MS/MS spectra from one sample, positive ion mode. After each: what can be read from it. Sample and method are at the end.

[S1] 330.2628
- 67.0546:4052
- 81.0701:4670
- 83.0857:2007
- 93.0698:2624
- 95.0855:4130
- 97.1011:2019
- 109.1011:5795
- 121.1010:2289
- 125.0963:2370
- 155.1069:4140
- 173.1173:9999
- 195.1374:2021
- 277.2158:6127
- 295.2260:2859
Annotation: Tentatively the lipid FA 18:2;O2 (C18H32O4, [M+NH4]+). Observed at 229 s.
Assigned peaks: 67.0546 C5H7+; 81.0701 C6H9+; 83.0857 C6H11+; 93.0698 C7H9+; 95.0855 C7H11+; 97.1011 C7H13+; 109.1011 C8H13+; 125.0963 C8H13O+; 155.1069 C9H15O2+; 173.1173 C9H17O3+; 277.2158 C18H29O2+ (loss of 2 H2O + NH3); 295.2260 C18H31O3+ (loss of H2O + NH3)

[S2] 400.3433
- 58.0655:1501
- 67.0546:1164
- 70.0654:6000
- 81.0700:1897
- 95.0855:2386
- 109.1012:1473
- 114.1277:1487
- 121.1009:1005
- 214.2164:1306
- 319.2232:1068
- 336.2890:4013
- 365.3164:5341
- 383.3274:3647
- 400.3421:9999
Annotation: Best ion formula, uncertain: C23H46NO4+. Observed at 248 s.
Assigned peaks: 58.0655 C3H8N+; 67.0546 C5H7+; 70.0654 C4H8N+; 81.0700 C6H9+; 95.0855 C7H11+; 109.1012 C8H13+; 114.1277 C7H16N+; 214.2164 C13H28NO+; 336.2890 C21H38NO2+ (loss of C2H8O2); 400.3421 C23H46NO4+ precursor

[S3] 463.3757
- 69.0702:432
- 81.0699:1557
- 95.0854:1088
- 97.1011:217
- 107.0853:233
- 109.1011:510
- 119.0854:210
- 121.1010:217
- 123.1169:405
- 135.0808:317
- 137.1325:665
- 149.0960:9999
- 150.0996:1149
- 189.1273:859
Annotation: Best ion formula, uncertain: C29H51O4+. Observed at 307 s.
Assigned peaks: 69.0702 C5H9+; 81.0699 C6H9+; 95.0854 C7H11+; 109.1011 C8H13+; 123.1169 C9H15+; 137.1325 C10H17+; 149.0960 C10H13O+; 189.1273 C13H17O+

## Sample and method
Organism: Mus musculus
Instrument: Q Exactive
Preparation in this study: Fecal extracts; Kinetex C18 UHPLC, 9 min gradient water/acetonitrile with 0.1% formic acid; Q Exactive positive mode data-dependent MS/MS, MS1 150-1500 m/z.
Method: C18 UHPLC, Q Exactive, positive mode
Strain: C57BL/6N
Material: feces
Data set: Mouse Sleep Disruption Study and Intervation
